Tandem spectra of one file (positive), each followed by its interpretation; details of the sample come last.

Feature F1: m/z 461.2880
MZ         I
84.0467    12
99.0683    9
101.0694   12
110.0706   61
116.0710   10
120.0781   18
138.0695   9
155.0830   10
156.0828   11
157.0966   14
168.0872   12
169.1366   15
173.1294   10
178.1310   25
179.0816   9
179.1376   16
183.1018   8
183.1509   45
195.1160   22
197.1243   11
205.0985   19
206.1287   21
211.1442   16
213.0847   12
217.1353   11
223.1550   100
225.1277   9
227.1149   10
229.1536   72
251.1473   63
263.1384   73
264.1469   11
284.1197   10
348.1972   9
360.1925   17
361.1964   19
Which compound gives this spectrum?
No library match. Formula: undetermined. By mass alone: 116.0710 C5H10NO2+, 110.0706 C5H8N3+. It comes off at 3.2 min.

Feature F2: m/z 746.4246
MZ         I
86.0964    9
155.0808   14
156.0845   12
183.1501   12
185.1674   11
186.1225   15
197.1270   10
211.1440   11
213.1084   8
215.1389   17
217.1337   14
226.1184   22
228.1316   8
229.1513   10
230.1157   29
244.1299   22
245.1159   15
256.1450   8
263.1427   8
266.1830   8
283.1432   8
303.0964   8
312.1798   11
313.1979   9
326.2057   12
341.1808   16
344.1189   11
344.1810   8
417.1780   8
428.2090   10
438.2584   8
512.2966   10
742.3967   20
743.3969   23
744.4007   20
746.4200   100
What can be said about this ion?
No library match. Formula: undetermined. By mass alone: 86.0964 C5H12N+. It comes off at 3.5 min.

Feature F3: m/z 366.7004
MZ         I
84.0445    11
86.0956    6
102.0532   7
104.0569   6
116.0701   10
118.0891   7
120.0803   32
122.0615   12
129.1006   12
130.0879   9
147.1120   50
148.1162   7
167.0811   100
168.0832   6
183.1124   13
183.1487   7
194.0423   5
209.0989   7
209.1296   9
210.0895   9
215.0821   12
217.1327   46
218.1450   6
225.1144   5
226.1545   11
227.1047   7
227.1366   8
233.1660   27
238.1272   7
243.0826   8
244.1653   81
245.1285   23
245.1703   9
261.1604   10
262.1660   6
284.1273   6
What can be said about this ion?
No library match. Formula: undetermined. By mass alone: 120.0803 C8H10N+, 116.0701 C5H10NO2+, 84.0445 C4H6NO+. It comes off at 3.4 min.

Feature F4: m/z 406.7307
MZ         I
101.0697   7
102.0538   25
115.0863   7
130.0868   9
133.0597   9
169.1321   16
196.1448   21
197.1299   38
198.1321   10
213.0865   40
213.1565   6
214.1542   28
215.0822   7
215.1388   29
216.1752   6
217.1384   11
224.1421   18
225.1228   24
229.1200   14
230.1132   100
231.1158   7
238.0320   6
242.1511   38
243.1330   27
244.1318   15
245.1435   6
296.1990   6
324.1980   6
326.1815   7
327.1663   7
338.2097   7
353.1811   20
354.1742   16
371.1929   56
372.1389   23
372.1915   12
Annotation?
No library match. Formula: undetermined. By mass alone: 130.0868 C6H12NO2+, 115.0863 C5H11N2O+. It comes off at 3.3 min.

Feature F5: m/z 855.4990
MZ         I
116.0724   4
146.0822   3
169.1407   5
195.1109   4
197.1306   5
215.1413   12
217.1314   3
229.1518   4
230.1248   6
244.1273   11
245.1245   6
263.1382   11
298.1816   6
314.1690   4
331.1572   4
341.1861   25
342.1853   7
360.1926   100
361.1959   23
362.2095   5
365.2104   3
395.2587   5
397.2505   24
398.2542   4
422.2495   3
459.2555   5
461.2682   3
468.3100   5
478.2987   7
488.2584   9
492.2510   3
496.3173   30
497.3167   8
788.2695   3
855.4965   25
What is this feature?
Ion formula probably C43H67N8O10+. Confidence 0.66. It comes off at 3.9 min.
Structure candidates for C43H66N8O10 [M+H]+, most likely first: 19% CC(C)C(NC(=O)C(NC(=O)C1CCCN1C(=O)C(N)C(C)O)C(C)C)C(=O)NC(C(=O)N1CCCC1C(=O)N1CCCC1C(=O)NC(Cc1ccccc1)C(=O)O)C(C)C; 81% not listed
Peak formulas, by exact mass: 855.4965 precursor; 397.2505 C13H33N8O6+; 395.2587 C26H35O3+; 362.2095 C20H24N7+; 342.1853 C24H24NO+; 341.1861 C20H25N2O3+; 263.1382 C14H19N2O3+; 245.1245 C9H17N4O4+; 244.1273 C8H16N6O3+•; 230.1248 C8H16N5O3+; 215.1413 C13H17N3+•

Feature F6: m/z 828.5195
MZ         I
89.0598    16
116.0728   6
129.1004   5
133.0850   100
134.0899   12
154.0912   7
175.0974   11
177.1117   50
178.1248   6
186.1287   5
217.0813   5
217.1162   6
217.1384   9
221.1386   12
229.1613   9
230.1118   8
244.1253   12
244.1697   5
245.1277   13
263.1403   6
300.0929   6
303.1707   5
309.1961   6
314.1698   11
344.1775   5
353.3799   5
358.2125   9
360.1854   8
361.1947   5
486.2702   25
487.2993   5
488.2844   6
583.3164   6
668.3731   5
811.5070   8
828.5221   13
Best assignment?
[M+NH4]+ of C36H74O19, probably OCCOCCOCCOCCOCCOCCOCCOCCOCCOCCOCCOCCOCCOCCOCCOCCOCCOCCO. Confidence 0.73. It comes off at 3.6 min.
Structure candidates for C36H74O19 [M+NH4]+, most likely first: 73% OCCOCCOCCOCCOCCOCCOCCOCCOCCOCCOCCOCCOCCOCCOCCOCCOCCOCCO; 27% not listed
Peak formulas, by exact mass: 828.5221 precursor; 361.1947 C28H25+; 360.1854 C13H30NO10+; 300.0929 C9H18NO10+; 244.1697 C16H22NO+; 244.1253 C19H16+•; 221.1386 C10H21O5+ (*CCOCCOCCOCCOCCO); 177.1117 C8H17O4+ (*CCOCCOCCOCCO); 175.0974 C8H15O4+; 133.0850 C6H13O3+ (*CCOCCOCCO); 89.0598 C4H9O2+ (*CCOCCO)

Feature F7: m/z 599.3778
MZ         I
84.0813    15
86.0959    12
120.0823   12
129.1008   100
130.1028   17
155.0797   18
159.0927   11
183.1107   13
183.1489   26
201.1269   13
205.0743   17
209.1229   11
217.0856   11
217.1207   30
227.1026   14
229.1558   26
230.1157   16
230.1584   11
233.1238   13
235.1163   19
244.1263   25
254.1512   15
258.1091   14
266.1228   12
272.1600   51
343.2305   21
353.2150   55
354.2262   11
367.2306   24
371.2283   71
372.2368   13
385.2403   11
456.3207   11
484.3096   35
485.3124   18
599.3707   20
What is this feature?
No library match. Formula: undetermined. By mass alone: 86.0959 C5H12N+, 84.0813 C5H10N+. It comes off at 3.1 min.

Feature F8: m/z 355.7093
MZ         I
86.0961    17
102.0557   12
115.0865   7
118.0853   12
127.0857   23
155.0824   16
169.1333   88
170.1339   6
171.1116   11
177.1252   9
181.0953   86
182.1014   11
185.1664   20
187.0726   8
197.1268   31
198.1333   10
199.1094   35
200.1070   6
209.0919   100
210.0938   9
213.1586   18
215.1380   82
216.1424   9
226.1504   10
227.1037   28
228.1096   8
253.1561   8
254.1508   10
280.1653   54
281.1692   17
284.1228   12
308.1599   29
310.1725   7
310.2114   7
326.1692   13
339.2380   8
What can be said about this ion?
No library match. Formula: undetermined. By mass alone: 115.0865 C5H11N2O+, 86.0961 C5H12N+. It comes off at 3.4 min.

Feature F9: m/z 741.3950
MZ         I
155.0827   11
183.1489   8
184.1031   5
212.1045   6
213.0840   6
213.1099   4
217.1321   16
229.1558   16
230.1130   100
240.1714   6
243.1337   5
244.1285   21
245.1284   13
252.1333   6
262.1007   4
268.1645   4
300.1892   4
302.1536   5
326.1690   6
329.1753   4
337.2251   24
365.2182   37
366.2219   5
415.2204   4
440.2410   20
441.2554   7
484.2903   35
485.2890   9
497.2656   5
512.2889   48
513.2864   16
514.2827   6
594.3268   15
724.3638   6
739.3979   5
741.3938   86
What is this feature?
Tentatively CCC(C)C(NC(=O)C1CCCN1C(=O)CNC(=O)C1CCCN1C(=O)C(N)Cc1ccccc1)C(=O)N1CCCC1C(=O)NC(CC(N)=O)C(=O)O or a related isomer (C36H52N8O9, [M+H]+). Confidence 0.52. It comes off at 3.3 min.
Structure candidates for C36H52N8O9 [M+H]+, most likely first: 52% CCC(C)C(NC(=O)C1CCCN1C(=O)CNC(=O)C1CCCN1C(=O)C(N)Cc1ccccc1)C(=O)N1CCCC1C(=O)NC(CC(N)=O)C(=O)O; 3% CC(C)CC(NC(=O)C1CCCN1C(=O)CNC(=O)C1CCCN1C(=O)C(N)Cc1ccccc1)C(=O)N1CCCC1C(=O)NC(CC(N)=O)C(=O)O (in silico); 45% not listed
Peak formulas, by exact mass: 741.3938 precursor; 724.3638 C36H50N7O9+; 302.1536 C21H20NO+; 252.1333 C12H18N3O3+; 245.1284 C14H17N2O2+; 244.1285 C10H18N3O4+; 243.1337 C11H19N2O4+; 240.1714 C12H22N3O2+; 230.1130 C9H16N3O4+; 217.1321 C11H15N5+•; 213.1099 C7H13N6O2+; 183.1489 C10H19N2O+

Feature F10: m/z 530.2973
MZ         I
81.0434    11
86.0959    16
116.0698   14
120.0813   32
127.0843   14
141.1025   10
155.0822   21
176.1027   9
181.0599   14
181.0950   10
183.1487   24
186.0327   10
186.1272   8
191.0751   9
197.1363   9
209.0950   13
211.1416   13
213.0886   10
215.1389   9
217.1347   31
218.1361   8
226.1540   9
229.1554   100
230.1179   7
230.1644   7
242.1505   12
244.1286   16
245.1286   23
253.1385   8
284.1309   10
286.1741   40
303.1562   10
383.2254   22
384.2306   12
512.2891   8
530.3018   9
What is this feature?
C27H40N5O6+; most likely C27H39N5O6 as [M+H]+. No structure assigned. Class: Polypeptides. A better scan would help confirm this. Confidence 0.88. It comes off at 3.5 min.
Structure candidates for C27H39N5O6 [M+H]+, most likely first: 26% CCC(C)C(NC(=O)C1CCCN1C(=O)CNC(=O)C1CCCN1C(=O)C(N)Cc1ccccc1)C(=O)O; 5% CC(C)CC(NC(=O)C1CCCN1C(=O)CNC(=O)C1CCCN1C(=O)C(N)Cc1ccccc1)C(=O)O (in silico); 69% not listed
Peak formulas, by exact mass: 530.3018 precursor; 303.1562 C13H23N2O6+; 253.1385 C9H21N2O6+; 245.1286 C14H17N2O2+; 244.1286 C10H18N3O4+; 242.1505 C11H20N3O3+; 230.1644 C14H20N3+; 230.1179 C14H16NO2+; 229.1554 C11H21N2O3+; 226.1540 C11H20N3O2+; 215.1389 C10H19N2O3+; 186.1272 C13H16N+; 183.1487 C10H19N2O+; 181.0599 C8H9N2O3+; 176.1027 C6H14N3O3+; 155.0822 C7H11N2O2+; 141.1025 C7H13N2O+; 120.0813 C8H10N+; 116.0698 C5H10NO2+; 86.0959 C5H12N+

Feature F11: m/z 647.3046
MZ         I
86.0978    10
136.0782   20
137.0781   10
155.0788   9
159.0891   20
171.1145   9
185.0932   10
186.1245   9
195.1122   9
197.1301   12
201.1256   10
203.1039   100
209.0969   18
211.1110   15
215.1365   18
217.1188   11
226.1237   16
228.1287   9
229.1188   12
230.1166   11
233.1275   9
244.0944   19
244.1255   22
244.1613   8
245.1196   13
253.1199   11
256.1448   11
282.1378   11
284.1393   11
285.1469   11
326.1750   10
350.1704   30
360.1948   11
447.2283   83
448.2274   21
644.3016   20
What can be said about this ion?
C30H43N6O10+; most likely C30H42N6O10 as [M+H]+. No structure assigned. Class: Polypeptides. A better scan would help confirm this. Confidence 0.91. It comes off at 3.3 min.
Structure candidates for C30H42N6O10 [M+H]+, most likely first: 15% CC(NC(=O)C(NC(=O)C1CCC(=O)N1)C(C)C)C(=O)NC(Cc1ccc(O)cc1)C(=O)N1CCCC1C(=O)NC(CO)C(=O)O (in silico); 85% not listed
Peak formulas, by exact mass: 447.2283 C27H31N2O4+; 360.1948 C24H26NO2+; 350.1704 C17H24N3O5+; 326.1750 C20H24NO3+; 284.1393 C16H18N3O2+; 256.1448 C15H18N3O+; 253.1199 C13H13N6+; 244.1255 C5H18N5O6+; 233.1275 C13H17N2O2+; 230.1166 C14H16NO2+; 211.1110 C15H15O+; 209.0969 C15H13O+; 203.1039 C9H11N6+; 201.1256 C12H15N3+•; 195.1122 C10H15N2O2+; 186.1245 C8H16N3O2+

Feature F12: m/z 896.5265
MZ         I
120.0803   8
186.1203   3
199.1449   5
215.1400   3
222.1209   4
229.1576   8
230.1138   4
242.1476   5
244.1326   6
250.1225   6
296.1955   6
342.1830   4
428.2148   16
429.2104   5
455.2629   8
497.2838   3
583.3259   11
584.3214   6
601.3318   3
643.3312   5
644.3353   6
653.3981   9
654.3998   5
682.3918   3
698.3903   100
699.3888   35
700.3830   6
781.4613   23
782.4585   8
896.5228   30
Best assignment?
Ion formula probably C45H70N9O10+. Confidence 0.56. It comes off at 3.9 min.
Peak formulas, by exact mass: 896.5228 precursor; 698.3903 C39H56NO10+; 643.3312 C33H47N4O9+; 250.1225 C17H16NO+; 244.1326 C15H18NO2+; 199.1449 C10H19N2O2+; 120.0803 C8H10N+

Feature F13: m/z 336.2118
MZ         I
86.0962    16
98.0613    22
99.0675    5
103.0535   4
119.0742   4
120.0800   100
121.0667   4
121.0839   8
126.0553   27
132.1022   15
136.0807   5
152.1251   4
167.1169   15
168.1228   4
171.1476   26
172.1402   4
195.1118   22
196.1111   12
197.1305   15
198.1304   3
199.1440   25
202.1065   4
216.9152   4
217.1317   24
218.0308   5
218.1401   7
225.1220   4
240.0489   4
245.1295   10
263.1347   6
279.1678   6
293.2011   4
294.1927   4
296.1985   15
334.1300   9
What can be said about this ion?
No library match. Formula: undetermined. By mass alone: 132.1022 C6H14NO2+, 126.0553 C6H8NO2+, 120.0800 C8H10N+, 86.0962 C5H12N+. It comes off at 4.0 min.

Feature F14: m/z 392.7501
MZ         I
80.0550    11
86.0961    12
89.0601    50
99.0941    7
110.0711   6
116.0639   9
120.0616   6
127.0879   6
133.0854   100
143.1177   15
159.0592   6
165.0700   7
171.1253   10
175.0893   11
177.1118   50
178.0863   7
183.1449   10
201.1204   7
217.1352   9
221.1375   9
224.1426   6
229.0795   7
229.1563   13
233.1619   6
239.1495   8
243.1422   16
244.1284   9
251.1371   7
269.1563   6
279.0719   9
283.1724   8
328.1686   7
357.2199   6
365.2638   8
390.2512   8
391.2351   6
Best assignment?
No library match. Formula: undetermined. By mass alone: 143.1177 C7H15N2O+, 110.0711 C5H8N3+, 89.0601 C4H9O2+, 86.0961 C5H12N+. It comes off at 3.5 min.

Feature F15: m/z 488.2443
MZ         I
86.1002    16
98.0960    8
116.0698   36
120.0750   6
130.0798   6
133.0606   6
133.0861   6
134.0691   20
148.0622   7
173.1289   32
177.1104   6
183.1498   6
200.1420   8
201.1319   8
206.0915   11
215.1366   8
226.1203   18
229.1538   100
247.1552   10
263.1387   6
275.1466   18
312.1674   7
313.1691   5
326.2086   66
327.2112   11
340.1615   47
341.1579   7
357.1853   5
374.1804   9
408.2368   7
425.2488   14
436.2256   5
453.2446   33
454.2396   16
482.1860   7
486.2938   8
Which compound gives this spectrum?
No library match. Formula: undetermined. By mass alone: 133.0861 C6H13O3+, 116.0698 C5H10NO2+, 98.0960 C6H12N+. It comes off at 3.7 min.

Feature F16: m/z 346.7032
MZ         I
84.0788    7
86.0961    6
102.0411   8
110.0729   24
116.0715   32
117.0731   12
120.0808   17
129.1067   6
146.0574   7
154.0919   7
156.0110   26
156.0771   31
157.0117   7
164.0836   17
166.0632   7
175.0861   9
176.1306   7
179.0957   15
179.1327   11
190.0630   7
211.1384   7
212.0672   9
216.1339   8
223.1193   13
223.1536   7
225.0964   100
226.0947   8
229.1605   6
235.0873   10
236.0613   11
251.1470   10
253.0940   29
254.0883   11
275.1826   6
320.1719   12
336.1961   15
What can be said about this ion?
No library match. Formula: undetermined. By mass alone: 120.0808 C8H10N+, 86.0961 C5H12N+. It comes off at 3.4 min.

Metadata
MS platform: maXis
Treatment: Cholic acid
Setting: bioreactor
Time: 24 h
Project: Bile Acid Bioreactor Samples
